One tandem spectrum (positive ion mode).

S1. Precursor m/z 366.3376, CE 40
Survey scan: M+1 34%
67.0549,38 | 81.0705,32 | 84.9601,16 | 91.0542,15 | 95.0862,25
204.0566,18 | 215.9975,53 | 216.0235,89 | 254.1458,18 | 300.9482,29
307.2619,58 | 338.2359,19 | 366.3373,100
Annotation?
Ion C23H44NO2+, likely [M]+ of C23H44NO2; structure open. RT = 42 s

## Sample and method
Species: Triticum aestivum
Mass spectrometer: Thermo Q Exactive HF-X Orbitrap
This injection: strain: Zhoumai 22; method: positive polarity, C18; material: grain; extract: 80% methanol; sample source: wheat grains; chromatography: Reversed phase; Thermo Hypersil GOLD C18 (100 x 2.1mm, 1.9um)
Data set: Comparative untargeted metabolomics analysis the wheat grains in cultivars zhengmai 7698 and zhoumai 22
